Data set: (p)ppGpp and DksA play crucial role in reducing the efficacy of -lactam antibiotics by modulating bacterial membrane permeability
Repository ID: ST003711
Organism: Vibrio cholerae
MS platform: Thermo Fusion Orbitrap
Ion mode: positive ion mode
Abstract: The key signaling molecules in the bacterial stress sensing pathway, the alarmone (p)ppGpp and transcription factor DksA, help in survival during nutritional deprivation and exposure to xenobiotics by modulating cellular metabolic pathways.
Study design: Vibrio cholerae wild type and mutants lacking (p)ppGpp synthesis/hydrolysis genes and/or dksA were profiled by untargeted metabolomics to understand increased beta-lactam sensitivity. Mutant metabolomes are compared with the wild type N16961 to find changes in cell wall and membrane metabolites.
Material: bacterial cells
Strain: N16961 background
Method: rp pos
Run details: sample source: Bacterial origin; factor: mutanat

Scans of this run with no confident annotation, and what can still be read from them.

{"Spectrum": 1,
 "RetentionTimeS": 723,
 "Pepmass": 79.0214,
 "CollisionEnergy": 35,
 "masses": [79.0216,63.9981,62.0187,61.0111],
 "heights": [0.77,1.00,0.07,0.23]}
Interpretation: Best structure, with high confidence: Dimethyl sulfoxide, C[S+](C)[O-] (C2H6OS, [M+H]+).
Peak assignments: m/z 61.0111 C2H5S+ (loss of H2O); m/z 79.0216 precursor
Candidates for C2H6OS [M+H]+, with the chance of each: Dimethyl sulfoxide, C[S+](C)[O-] 90%; other 10%

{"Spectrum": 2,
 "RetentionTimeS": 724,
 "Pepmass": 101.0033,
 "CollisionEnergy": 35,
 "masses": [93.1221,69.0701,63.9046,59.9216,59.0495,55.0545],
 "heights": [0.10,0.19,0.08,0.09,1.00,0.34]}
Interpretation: Composition C2H6NaOS+; not identified further. This ion alone may not settle the call. Some main peaks are unassigned, so the spectrum may be mixed. The spectrum may be mixed.

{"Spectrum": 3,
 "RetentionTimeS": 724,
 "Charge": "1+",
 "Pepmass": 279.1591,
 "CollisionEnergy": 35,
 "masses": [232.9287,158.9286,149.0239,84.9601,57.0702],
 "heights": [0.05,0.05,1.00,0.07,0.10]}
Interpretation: Tentatively Dibutyl phthalate, CCCCOC(=O)c1ccccc1C(=O)OCCCC or a related isomer (C16H22O4, [M+H]+). Class: Benzene and substituted derivatives. A better scan would help confirm this.
Peak assignments: m/z 57.0702 C4H9+; m/z 149.0239 C8H5O3+ (loss of C8H18O)
Candidates for C16H22O4 [M+H]+, with the chance of each: Dibutyl phthalate, CCCCOC(=O)c1ccccc1C(=O)OCCCC 58%; Diisobutyl phthalate, CC(C)COC(=O)c1ccccc1C(=O)OCC(C)C 7%; other 35%

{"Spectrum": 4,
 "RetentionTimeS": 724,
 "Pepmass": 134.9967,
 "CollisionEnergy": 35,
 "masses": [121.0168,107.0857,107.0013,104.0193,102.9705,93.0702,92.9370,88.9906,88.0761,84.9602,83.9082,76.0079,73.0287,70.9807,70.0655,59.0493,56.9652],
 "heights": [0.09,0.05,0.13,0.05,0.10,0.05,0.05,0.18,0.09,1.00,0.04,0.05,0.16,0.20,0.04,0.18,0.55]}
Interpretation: Reads as metal adduct ion.

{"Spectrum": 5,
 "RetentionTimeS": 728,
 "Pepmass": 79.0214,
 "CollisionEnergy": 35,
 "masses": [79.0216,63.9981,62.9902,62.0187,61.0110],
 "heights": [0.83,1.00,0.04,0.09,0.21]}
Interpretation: Best structure, with high confidence: Dimethyl sulfoxide, C[S+](C)[O-] (C2H6OS, [M+H]+).
Peak assignments: m/z 61.0110 C2H5S+ (loss of H2O); m/z 62.9902 CH3OS+ (loss of CH4); m/z 79.0216 precursor
Candidates for C2H6OS [M+H]+, with the chance of each: Dimethyl sulfoxide, C[S+](C)[O-] 90%; other 10%

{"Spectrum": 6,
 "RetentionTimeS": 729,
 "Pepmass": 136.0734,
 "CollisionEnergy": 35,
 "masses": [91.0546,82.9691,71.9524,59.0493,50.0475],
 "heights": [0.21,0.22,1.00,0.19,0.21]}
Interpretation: Composition C6H11NNaO+; not identified further. This ion alone may not settle the call.

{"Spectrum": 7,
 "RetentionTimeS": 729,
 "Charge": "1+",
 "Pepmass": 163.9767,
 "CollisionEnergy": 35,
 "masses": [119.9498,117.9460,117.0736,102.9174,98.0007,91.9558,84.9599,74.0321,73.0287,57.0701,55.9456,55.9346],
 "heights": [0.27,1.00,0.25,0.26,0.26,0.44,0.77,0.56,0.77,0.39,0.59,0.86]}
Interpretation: Reads as iron adduct ion (FeC3H8O4+).

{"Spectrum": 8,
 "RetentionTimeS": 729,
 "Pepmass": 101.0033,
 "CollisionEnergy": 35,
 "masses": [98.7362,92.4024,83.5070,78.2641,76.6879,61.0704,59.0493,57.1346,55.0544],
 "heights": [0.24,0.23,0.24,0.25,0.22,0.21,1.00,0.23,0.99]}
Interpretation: Composition C2H6NaOS+; not identified further. This ion alone may not settle the call. Some main peaks are unassigned, so the spectrum may be mixed. The spectrum may be mixed.

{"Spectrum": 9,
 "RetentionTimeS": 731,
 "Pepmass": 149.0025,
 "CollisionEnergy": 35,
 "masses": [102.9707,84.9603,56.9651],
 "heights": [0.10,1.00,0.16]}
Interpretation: Reads as inorganic or metal-containing ion. The spectrum may be mixed.

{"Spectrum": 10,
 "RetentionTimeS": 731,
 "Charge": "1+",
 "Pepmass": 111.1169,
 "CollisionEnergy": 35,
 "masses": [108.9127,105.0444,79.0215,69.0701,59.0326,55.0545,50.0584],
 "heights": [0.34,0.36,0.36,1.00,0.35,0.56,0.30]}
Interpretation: Composition C8H15+; not identified further.

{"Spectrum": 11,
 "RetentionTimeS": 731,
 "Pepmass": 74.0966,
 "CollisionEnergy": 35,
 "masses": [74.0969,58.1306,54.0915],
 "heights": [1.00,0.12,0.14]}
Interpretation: Best ion formula, uncertain: C4H12N+. A better scan would help confirm this.

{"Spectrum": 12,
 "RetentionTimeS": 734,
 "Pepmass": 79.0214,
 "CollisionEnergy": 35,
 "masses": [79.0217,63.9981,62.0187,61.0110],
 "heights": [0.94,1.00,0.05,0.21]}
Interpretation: Best structure, with high confidence: Dimethyl sulfoxide, C[S+](C)[O-] (C2H6OS, [M+H]+).
Peak assignments: m/z 61.0110 C2H5S+ (loss of H2O); m/z 79.0217 precursor
Candidates for C2H6OS [M+H]+, with the chance of each: Dimethyl sulfoxide, C[S+](C)[O-] 90%; other 10%

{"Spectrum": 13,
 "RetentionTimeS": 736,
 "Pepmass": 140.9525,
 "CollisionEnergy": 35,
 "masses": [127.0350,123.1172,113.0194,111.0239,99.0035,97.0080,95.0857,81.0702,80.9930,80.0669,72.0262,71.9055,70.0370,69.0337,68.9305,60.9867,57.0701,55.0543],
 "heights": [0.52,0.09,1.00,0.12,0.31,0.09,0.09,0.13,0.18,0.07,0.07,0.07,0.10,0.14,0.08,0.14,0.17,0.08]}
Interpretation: No annotation. The spectrum may be mixed.

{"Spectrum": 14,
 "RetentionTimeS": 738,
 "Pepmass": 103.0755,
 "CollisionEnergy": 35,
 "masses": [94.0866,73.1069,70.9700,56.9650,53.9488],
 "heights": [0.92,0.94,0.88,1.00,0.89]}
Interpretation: Likely formula C5H10O2 ([M+H]+, ion C5H11O2+). Some main peaks are unassigned, so the spectrum may be mixed. The spectrum may be mixed.

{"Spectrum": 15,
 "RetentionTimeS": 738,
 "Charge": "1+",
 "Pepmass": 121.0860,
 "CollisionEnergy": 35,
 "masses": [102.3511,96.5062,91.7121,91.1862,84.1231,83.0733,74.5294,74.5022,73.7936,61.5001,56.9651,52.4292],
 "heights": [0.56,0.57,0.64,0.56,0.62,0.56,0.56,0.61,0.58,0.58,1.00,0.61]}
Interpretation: Best ion formula, uncertain: C5H13O3+. A better scan would help confirm this. Some main peaks are unassigned, so the spectrum may be mixed. The spectrum may be mixed.

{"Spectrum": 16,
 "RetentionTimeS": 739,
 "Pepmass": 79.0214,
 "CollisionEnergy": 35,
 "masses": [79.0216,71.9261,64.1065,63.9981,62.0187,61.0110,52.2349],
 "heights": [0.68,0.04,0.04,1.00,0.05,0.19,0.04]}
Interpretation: [M+H]+ of C2H6OS, probably Dimethyl sulfoxide, C[S+](C)[O-]. A better scan would help confirm this.
Peak assignments: m/z 61.0110 C2H5S+ (loss of H2O); m/z 79.0216 precursor
Candidates for C2H6OS [M+H]+, with the chance of each: Dimethyl sulfoxide, C[S+](C)[O-] 84%; other 16%

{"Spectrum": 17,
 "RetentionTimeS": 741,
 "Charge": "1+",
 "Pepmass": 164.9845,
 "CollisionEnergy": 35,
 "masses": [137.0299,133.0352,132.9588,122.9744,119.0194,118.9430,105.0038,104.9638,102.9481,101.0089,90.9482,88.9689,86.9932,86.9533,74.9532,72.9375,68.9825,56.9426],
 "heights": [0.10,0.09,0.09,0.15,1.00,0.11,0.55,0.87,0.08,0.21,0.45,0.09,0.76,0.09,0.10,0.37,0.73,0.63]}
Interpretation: Reads as inorganic or metal-containing ion.

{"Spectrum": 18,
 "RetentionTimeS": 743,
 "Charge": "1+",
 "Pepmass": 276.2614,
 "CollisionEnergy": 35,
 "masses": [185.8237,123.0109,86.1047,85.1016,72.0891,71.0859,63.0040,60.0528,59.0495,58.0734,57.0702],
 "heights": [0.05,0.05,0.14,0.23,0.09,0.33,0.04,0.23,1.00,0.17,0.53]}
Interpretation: Likely formula C16H34O3 ([M+H]+, ion C16H35O3+). The selected precursor is its M+1 isotope peak.

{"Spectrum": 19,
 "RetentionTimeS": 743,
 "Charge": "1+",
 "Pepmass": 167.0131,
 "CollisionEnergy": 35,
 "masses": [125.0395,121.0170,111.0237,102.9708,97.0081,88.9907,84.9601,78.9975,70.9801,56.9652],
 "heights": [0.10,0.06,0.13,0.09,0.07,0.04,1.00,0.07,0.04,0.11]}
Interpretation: Reads as calcium adduct ion (CaC5H7N2O2+).

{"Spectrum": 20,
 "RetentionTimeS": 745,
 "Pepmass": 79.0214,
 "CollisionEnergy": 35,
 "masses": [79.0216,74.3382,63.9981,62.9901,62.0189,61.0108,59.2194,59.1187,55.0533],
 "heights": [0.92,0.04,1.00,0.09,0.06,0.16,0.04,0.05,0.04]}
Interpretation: [M+H]+ of C2H6OS; probably Dimethyl sulfoxide, C[S+](C)[O-] or a near isomer.
Peak assignments: m/z 61.0108 C2H5S+ (loss of H2O); m/z 62.9901 CH3OS+ (loss of CH4); m/z 79.0216 precursor
Candidates for C2H6OS [M+H]+, with the chance of each: Dimethyl sulfoxide, C[S+](C)[O-] 39%; other 61%

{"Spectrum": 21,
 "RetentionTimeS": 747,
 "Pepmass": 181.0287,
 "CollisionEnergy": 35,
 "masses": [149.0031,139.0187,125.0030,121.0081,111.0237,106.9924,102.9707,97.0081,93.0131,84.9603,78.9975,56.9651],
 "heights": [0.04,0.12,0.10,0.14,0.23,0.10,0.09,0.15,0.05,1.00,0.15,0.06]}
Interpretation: Reads as calcium adduct ion (CaC6H9N2O2+).

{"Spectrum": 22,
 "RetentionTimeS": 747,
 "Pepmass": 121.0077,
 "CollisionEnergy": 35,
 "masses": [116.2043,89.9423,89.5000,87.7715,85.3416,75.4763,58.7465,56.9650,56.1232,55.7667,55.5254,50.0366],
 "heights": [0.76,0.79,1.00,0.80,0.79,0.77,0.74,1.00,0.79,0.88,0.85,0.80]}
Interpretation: Reads as calcium adduct ion (CaC4H5N2+). A better scan would help confirm this. The spectrum may be mixed.

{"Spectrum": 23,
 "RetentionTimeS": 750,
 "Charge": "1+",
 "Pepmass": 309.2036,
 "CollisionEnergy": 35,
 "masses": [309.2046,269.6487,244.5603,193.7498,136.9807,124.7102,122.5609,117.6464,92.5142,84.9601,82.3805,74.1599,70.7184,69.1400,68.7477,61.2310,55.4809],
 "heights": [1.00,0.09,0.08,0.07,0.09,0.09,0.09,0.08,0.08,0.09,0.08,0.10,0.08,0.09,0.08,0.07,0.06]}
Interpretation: Best ion formula, uncertain: C16H30NaO4+. A better scan would help confirm this.

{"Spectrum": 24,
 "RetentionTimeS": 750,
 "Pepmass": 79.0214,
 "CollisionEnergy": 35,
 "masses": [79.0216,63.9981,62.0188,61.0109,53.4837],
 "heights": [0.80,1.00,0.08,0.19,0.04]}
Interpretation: Best structure, with high confidence: Dimethyl sulfoxide, C[S+](C)[O-] (C2H6OS, [M+H]+).
Peak assignments: m/z 61.0109 C2H5S+ (loss of H2O); m/z 79.0216 precursor
Candidates for C2H6OS [M+H]+, with the chance of each: Dimethyl sulfoxide, C[S+](C)[O-] 90%; other 10%

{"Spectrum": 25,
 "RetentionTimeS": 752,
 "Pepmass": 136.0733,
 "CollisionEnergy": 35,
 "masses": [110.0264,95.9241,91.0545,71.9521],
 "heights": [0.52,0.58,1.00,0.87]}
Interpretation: Composition C6H11NNaO+; not identified further. This ion alone may not settle the call.
